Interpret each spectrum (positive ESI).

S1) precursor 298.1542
• 53.950   0.061
• 107.081   0.057 [C3H11N2O2+]
• 108.068   0.069
• 136.077   0.055 [C8H10NO+]
• 147.055   0.096 [C8H7N2O+]
• 149.095   0.074 [C10H13O+]
• 150.089   0.115
• 151.099   0.075
• 161.067   0.069
• 164.106   0.072 [C10H14NO+]
• 166.098   0.079
• 174.068   0.071
• 180.105   0.086
• 184.113   0.076 [C13H14N+]
• 194.018   0.057
• 195.088   0.053
• 199.122   0.312 [C13H15N2+ (C4H5NO2 lost)]
• 199.158   0.053
• 201.104   0.071
• 207.095   0.060
• 214.090   0.056
• 223.089   0.063
• 232.117   0.053
• 234.118   0.053
• 240.112   0.203 [C14H14N3O+ (C3H6O lost)]
• 251.079   0.059
• 253.126   0.076
• 262.042   0.056
• 266.128   0.130 [C16H16N3O+ (CH4O lost)]
• 268.108   0.748 [C15H14N3O2+ (C2H6 lost)]
• 269.109   0.190
• 282.124   0.054 [C16H16N3O2+ (CH4 lost)]
• 283.088   0.057
• 283.131   0.754
• 284.134   0.113
• 298.155   1.000 [precursor]
Result: Ion C17H20N3O2+, likely [M+H]+ of C17H19N3O2; structure open. Estimated probability 0.89. tR 239 s.
Chance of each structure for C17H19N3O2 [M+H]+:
- 52% COc1ccc2nc(Cc3ncc(C)c(OC)c3C)[nH]c2c1
- 16% C=C1C(C)=C(OC)C(C)=CN1c1nc2ccc(OC)cc2[nH]1
- 4% COc1ccc2c(c1)=NC(C)(c1ncc(C)c(OC)c1C)N=2
- 28% none of these

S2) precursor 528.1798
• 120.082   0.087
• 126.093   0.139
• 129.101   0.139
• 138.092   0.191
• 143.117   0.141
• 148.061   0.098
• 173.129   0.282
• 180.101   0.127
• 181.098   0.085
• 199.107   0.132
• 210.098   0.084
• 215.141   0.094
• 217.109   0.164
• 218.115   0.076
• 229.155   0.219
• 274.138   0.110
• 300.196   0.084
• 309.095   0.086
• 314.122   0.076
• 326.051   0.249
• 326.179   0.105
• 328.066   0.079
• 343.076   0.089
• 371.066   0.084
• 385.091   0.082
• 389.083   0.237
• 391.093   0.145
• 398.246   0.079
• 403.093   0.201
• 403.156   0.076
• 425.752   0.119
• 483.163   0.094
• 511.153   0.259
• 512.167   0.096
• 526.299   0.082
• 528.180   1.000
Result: Mass differences fit NH3 to 511.153. By mass alone: 138.092 C8H12NO+, 126.093 C7H12NO+. Tentative formulas, best first: C23H34N3O7S2+ 0.08. tR 241 s.

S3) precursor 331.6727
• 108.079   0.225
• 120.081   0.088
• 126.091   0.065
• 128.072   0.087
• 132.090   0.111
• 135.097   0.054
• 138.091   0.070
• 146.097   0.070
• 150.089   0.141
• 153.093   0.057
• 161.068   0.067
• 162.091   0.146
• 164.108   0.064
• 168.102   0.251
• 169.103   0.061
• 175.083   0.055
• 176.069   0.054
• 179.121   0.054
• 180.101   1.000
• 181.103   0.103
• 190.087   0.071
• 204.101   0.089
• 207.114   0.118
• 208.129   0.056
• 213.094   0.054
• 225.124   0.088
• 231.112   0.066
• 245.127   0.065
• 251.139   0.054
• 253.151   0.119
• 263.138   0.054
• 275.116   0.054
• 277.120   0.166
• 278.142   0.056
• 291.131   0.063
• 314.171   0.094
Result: By mass alone: 128.072 C6H10NO2+, 120.081 C8H10N+. tR 245 s.

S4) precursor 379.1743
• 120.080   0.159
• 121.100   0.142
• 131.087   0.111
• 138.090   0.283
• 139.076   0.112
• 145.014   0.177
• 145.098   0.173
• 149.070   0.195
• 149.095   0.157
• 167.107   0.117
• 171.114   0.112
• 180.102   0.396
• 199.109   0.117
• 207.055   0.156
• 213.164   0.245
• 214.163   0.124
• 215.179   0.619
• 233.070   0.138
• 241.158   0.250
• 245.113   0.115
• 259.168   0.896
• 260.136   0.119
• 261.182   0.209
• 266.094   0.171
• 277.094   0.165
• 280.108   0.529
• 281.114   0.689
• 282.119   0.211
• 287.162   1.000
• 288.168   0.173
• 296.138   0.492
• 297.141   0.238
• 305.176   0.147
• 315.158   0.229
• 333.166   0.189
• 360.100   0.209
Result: Mass differences fit CH2O2 to 333.166, CH2O2 + H2O to 315.158, C6H12O6 to 199.109. tR 265 s.

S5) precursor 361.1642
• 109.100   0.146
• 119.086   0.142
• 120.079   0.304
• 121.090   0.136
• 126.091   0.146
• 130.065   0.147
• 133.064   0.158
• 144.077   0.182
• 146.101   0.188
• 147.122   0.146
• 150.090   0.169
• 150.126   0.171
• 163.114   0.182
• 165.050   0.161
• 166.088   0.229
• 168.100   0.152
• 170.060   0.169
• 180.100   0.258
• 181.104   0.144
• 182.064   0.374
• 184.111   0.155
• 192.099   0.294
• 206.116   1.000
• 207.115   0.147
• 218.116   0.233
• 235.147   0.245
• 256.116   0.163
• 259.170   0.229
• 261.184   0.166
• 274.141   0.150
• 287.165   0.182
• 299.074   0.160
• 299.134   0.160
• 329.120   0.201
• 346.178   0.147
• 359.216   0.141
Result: Mass differences fit C2H2O3 to 287.165. By mass alone: 119.086 C9H11+. tR 267 s.

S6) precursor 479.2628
• 145.101   0.242 [C11H13+]
• 147.116   0.198 [C11H15+]
• 149.095   0.425 [C10H13O+]
• 157.101   0.206 [C12H13+]
• 159.116   0.205 [C12H15+]
• 171.116   0.199 [C13H15+]
• 173.095   0.223 [C12H13O+]
• 175.110   0.233 [C12H15O+]
• 183.116   0.189 [C14H15+]
• 187.111   0.229 [C13H15O+]
• 191.106   0.387 [C12H15O2+]
• 205.122   0.230 [C13H17O2+]
• 215.105   0.213 [C14H15O2+]
• 223.145   0.185
• 225.128   0.195 [C16H17O+]
• 255.137   0.230 [C17H19O2+]
• 295.205   0.219 [C21H27O+]
• 313.217   0.194 [C21H29O2+]
• 315.156   0.259 [C19H23O4+]
• 319.204   0.228 [C23H27O+]
• 323.199   0.235
• 327.231   0.226 [C22H31O2+]
• 337.214   0.437 [C23H29O2+]
• 341.210   0.303 [C22H29O3+]
• 347.198   0.284 [C24H27O2+]
• 355.225   0.460 [C23H31O3+]
• 361.216   0.193 [C25H29O2+]
• 365.210   0.464 [C24H29O3+]
• 379.225   0.310 [C25H31O3+]
• 383.220   1.000 [C24H31O4+ (C2H8O4 lost)]
• 384.223   0.304
• 397.235   0.358 [C25H33O4+ (CH6O4 lost)]
• 401.231   0.271 [C24H33O5+ (C2H6O3 lost)]
• 407.220   0.219 [C26H31O4+ (H8O4 lost)]
• 425.231   0.357 [C26H33O5+ (3 H2O lost)]
• 443.241   0.374 [C26H35O6+ (2 H2O lost)]
Result: Ion C26H39O8+, likely [M+H]+ of C26H38O8; structure open. Estimated probability 0.80. tR 271 s.
Chance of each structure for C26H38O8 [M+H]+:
- 23% C=C1CC2C(C)(CCC(=O)O)C(C(C)(C)O)CCC2(C)C2C(=O)OC(C)(C(=O)OC)C(=O)C12C
- 16% C=C1CC2C(C)(CCC(=O)O)C(C(C)(C)O)CCC2(C)C2(C(=O)OC)C(=O)C(C)(O)C(=O)C12C
- 61% none of these

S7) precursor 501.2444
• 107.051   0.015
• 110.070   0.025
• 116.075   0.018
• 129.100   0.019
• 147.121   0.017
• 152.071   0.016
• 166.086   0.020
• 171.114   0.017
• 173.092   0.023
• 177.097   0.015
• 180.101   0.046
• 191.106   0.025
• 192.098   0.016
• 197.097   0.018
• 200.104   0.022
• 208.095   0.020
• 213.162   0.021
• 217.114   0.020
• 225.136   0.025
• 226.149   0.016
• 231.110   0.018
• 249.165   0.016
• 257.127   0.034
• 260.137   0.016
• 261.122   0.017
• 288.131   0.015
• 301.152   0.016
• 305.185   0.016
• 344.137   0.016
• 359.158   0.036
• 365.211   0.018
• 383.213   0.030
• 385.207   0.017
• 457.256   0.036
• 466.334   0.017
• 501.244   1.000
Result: Ion formula probably C26H38NaO8+. This ion alone may not settle the call. tR 272 s.

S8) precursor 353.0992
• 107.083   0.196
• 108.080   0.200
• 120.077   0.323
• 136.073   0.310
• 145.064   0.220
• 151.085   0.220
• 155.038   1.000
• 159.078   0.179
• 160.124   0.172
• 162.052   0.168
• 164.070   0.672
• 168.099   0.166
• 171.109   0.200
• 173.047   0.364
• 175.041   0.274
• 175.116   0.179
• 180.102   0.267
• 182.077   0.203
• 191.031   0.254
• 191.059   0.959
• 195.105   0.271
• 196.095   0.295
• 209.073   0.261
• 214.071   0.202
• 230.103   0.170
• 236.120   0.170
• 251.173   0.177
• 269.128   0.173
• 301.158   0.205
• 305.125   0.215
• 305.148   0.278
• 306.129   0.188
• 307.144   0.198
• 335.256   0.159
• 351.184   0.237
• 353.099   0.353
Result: The ion is C18H18NaO6+. This ion alone may not settle the call. Some main peaks are unassigned, so the spectrum may be mixed. tR 281 s.

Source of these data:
Listed for the study as a whole: Homo sapiens, Rattus norvegicus
Acquired on: maXis
Preparation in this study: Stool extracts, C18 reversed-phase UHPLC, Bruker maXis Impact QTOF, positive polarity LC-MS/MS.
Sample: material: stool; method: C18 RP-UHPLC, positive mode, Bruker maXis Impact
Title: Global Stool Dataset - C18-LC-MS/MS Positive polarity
